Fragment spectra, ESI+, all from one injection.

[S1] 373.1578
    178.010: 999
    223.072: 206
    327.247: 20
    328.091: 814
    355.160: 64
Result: Tentative composition C20H25N2O3S+. This scan alone may not settle the call. Much of the strong signal is not assigned to this ion. Retention time: 3.5 min.

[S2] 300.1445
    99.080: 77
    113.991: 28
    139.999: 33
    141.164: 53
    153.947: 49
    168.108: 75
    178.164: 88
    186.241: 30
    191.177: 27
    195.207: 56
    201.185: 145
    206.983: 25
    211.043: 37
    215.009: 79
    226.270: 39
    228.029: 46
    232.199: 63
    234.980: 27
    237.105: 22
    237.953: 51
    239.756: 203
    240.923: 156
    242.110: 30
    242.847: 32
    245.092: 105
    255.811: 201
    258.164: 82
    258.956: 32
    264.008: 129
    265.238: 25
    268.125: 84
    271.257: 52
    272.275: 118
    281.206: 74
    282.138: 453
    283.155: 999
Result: By mass alone: 141.164 C10H21+, 99.080 C6H11O+. Retention time: 3.3 min.

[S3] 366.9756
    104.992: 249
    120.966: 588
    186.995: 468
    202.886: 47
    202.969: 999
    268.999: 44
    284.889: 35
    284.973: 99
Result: Likely salt cluster ion: C6H12O10PNa4+. (p = 0.93). Retention time: 2.7 min.

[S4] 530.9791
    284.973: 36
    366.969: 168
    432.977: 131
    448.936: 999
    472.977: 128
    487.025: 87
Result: Likely inorganic or metal-containing ion. (p = 0.80). Retention time: 2.6 min.

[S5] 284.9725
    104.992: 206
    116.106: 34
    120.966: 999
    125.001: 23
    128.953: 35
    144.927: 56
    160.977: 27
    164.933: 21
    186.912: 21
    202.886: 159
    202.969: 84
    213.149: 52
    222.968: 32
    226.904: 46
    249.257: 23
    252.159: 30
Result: Likely inorganic or metal-containing ion. (p = 0.80). Retention time: 2.8 min.

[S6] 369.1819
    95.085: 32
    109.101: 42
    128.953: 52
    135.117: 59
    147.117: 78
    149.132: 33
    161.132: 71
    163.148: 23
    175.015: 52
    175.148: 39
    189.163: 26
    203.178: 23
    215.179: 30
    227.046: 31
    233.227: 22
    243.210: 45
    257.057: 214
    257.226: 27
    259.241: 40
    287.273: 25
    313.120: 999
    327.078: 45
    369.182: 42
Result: Formula candidates: C19H30O5P+, score 0.34. Mass differences fit C4H8 to 313.120. By mass alone: 161.132 C12H17+, 147.117 C11H15+, 135.117 C10H15+. Retention time: 4.9 min.

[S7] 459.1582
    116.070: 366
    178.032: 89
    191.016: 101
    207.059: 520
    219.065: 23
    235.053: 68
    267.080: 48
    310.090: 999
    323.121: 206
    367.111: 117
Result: Main product ions: 310.090 C18H16NO2S+, 207.059 C10H11N2OS+, 116.070 C5H10NO2+. Ion C23H27N2O6S+, likely [M+H]+ of C23H26N2O6S; structure open. (p = 0.88). Retention time: 3.5 min.
Candidates for C23H26N2O6S [M+H]+, with the chance of each: COC(=O)N(C)CCN1C(=O)C(OC(C)=O)C(c2ccc(OC)cc2)Sc2ccccc21 (in silico) (0.22); other (0.78)

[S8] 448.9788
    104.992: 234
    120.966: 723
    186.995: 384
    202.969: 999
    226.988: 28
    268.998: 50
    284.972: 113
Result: Likely inorganic or metal-containing ion. (p = 0.80). Retention time: 2.6 min.

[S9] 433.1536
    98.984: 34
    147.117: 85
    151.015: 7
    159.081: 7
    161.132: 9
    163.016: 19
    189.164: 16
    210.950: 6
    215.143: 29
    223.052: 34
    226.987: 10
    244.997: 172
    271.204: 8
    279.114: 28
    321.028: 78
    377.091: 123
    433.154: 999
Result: Formula candidates: C19H31O7P2+, score 0.13. Mass differences fit C4H8 to 377.091. By mass alone: 161.132 C12H17+, 147.117 C11H15+. Retention time: 3.9 min.

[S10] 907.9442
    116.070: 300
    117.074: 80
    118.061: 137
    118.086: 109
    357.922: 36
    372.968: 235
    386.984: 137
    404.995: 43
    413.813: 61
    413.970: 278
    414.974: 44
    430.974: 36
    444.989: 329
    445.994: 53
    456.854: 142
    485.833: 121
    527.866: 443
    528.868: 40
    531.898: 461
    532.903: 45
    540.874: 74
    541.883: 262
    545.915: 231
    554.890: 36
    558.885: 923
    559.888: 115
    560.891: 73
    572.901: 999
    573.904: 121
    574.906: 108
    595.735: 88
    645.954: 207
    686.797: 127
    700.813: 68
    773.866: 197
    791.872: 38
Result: By mass alone: 118.086 C5H12NO2+, 116.070 C5H10NO2+. Retention time: 2.3 min.

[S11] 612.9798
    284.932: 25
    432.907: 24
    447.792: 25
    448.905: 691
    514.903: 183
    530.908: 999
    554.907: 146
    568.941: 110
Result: Likely inorganic or metal-containing ion. (p = 0.65). Retention time: 2.7 min.

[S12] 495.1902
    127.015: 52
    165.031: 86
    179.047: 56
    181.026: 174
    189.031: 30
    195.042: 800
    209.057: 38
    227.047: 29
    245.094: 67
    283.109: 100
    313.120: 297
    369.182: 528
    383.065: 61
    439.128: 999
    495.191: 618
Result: Formula candidates: C21H37O9P2+, score 0.55. If right, neutral C21H36O9P2, [M+H]+. Assuming C21H37O9P2+: peaks explained: 439.128 C17H29O9P2+, 369.182 C19H30O5P+, 313.120 C15H22O5P+, 283.109 C14H20O4P+, 195.042 C6H12O5P+, 181.026 C5H10O5P+. Mass differences fit C4H8 to 439.128. Retention time: 4.4 min.

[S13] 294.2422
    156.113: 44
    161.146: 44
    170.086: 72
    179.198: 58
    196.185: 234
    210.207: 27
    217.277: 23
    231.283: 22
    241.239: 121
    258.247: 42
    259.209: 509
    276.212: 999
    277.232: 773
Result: Ion formula C18H32NO2+; adduct and structure open. This scan alone may not settle the call. Much of the strong signal is not assigned to this ion. Retention time: 5.0 min.

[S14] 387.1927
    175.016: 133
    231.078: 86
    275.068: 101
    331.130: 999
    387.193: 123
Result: Formula candidates: C19H32O6P+, score 0.20. Mass differences fit C4H8 to 331.130. Retention time: 4.6 min.

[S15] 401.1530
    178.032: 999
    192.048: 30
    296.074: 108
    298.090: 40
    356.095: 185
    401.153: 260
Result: [M+H]+ of C21H24N2O4S; best candidate, uncertain: CC(=O)OC1C(=O)N(CCN(C)C)c2ccccc2SC1c1ccc(O)cc1. Class: Benzothiazepines. (p = 0.55). Retention time: 3.1 min.
Candidates for C21H24N2O4S [M+H]+, with the chance of each: CC(=O)OC1C(=O)N(CCN(C)C)c2ccccc2SC1c1ccc(O)cc1 (0.55); N-Desmethyl Diltiazem, CNCCN1C(=O)C(OC(C)=O)C(c2ccc(OC)cc2)Sc2ccccc21 (0.13); other (0.32)

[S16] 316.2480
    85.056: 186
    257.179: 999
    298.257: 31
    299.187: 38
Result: Tentative composition C17H34NO4+. Much of the strong signal is not assigned to this ion. Retention time: 3.4 min.

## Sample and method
Species: Homo sapiens
Sample metadata: material: plasma; method: LC-MS positive mode, Orbitrap Velos, CSH column; extract: modified Folch chloroform/methanol
Study: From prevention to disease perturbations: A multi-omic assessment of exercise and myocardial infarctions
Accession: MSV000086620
